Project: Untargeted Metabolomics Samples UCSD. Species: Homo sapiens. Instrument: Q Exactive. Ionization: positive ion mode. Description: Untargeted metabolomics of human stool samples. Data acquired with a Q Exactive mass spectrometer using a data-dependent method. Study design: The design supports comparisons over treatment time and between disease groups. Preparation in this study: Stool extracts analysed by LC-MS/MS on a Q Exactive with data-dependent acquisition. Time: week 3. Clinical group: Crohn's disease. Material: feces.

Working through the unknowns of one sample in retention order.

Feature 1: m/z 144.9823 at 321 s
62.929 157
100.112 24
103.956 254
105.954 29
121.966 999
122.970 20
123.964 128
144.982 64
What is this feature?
Likely inorganic or metal-containing ion. Estimated probability 0.80.

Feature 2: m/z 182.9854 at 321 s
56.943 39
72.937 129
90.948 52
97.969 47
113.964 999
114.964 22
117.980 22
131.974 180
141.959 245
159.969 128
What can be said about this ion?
Likely inorganic or metal-containing ion. Estimated probability 0.80.

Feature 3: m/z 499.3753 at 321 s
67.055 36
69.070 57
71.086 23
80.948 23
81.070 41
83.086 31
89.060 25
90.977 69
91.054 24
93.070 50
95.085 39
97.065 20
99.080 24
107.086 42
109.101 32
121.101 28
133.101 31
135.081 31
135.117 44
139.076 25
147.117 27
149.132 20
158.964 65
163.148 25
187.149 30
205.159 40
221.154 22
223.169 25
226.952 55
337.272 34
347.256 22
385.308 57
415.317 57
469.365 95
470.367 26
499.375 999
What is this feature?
Mass differences fit CH2O to 469.365. Tentative composition C30H52NaO4+. Estimated probability 0.61.

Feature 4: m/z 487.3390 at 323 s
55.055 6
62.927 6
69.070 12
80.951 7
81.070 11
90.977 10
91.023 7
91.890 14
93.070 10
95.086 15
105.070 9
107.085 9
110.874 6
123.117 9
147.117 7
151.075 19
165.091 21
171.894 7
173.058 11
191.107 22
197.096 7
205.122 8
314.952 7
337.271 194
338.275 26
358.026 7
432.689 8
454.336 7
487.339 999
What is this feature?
Tentative composition C28H48NaO5+. Another ion of the same compound would help confirm this. Estimated probability 0.64.

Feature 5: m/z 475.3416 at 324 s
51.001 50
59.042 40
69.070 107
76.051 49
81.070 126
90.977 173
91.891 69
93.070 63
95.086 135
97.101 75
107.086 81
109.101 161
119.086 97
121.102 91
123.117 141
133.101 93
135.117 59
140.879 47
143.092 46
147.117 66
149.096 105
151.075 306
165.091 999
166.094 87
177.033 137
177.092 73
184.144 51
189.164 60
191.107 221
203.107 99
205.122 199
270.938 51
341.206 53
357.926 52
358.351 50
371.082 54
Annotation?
Fragments: 205.122 C13H17O2+, 191.107 C12H15O2+, 165.091 C10H13O2+, 151.075 C9H11O2+. Likely formula C29H46O5 ([M+H]+, ion C29H47O5+). Estimated probability 0.72.

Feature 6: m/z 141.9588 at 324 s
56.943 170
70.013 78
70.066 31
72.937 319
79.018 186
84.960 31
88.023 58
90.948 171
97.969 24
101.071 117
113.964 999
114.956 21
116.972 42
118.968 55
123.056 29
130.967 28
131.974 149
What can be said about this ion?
Likely inorganic or metal-containing ion. Estimated probability 0.80.

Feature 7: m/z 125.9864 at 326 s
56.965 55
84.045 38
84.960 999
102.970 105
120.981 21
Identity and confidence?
Likely calcium adduct ion: CaC3H4NO2+. Estimated probability 0.65.

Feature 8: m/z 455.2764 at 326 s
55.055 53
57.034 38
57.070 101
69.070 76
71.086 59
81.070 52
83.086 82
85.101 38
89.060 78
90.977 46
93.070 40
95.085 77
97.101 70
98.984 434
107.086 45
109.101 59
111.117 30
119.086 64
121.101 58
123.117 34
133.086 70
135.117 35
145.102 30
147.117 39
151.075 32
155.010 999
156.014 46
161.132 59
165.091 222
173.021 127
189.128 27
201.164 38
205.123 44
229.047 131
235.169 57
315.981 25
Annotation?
Fragment formulas: 229.047 C6H14O7P+, 165.091 C10H13O2+, 155.010 C3H8O5P+, 98.984 H4O4P+. A weak lead: LPG O-15:1, C21H43O8P, [M+H]+. Estimated probability 0.67.

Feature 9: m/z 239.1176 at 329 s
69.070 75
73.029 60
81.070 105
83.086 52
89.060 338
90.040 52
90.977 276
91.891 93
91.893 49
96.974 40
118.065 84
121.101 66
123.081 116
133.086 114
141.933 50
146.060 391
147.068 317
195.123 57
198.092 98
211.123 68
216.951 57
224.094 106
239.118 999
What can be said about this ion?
Mass differences fit CO to 211.123. Tentative composition C15H15N2O+. This spectrum alone may not be enough to confirm it. Estimated probability 0.84.

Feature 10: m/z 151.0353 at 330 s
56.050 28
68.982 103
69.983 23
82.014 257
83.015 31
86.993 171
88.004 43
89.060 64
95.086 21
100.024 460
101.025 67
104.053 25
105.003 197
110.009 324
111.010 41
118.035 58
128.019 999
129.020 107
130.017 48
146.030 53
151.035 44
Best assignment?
Likely magnesium adduct ion: MgC5H7N2O2+. Estimated probability 0.79.

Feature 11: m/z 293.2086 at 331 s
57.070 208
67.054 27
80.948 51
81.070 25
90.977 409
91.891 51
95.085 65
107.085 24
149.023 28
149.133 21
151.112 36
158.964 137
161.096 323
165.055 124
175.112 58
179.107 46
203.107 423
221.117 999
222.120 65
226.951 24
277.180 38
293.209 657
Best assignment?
Small ions: 95.085 C7H11+, 57.070 C4H9+. Formula: undetermined. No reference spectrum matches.

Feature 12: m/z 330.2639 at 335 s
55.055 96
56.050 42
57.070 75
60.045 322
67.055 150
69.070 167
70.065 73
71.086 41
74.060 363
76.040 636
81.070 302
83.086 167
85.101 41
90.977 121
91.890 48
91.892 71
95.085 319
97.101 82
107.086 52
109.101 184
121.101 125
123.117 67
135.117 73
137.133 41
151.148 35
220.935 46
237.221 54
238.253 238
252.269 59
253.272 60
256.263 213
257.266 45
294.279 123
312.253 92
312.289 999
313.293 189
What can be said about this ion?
Mass differences fit C2H2O3 to 256.263. Composition C18H36NO4+; not identified further. Class: Carboxylic acids and derivatives. Estimated probability 1.00.

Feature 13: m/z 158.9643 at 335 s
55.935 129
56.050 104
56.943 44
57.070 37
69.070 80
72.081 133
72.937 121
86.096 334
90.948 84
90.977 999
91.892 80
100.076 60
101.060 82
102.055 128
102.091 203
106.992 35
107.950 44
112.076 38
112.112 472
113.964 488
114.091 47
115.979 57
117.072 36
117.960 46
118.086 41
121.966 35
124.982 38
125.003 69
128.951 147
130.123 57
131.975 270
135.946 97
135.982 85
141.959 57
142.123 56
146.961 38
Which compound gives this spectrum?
Likely inorganic or metal-containing ion. Estimated probability 0.80.

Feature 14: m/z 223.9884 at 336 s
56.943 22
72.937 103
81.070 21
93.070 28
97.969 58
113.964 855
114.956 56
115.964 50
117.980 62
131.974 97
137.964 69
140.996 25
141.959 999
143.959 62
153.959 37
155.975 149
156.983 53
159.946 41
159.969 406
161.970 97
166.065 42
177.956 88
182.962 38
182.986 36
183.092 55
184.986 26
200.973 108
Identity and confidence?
Likely inorganic or metal-containing ion. Estimated probability 0.80.

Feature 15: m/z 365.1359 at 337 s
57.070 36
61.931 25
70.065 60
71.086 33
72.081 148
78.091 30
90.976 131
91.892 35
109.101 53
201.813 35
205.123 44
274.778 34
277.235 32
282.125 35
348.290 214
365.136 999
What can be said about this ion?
Small ions: 109.101 C8H13+, 72.081 C4H10N+, 70.065 C4H8N+. Often a marker: 70.065 (proline immonium); isomers are possible. Formula: undetermined. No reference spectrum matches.

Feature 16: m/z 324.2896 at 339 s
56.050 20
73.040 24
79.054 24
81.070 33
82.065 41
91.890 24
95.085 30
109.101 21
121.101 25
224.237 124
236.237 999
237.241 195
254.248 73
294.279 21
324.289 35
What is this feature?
Likely the lipid Cer 20:1;O2 (C20H39NO3, [M+H-H2O]+). Estimated probability 0.77.
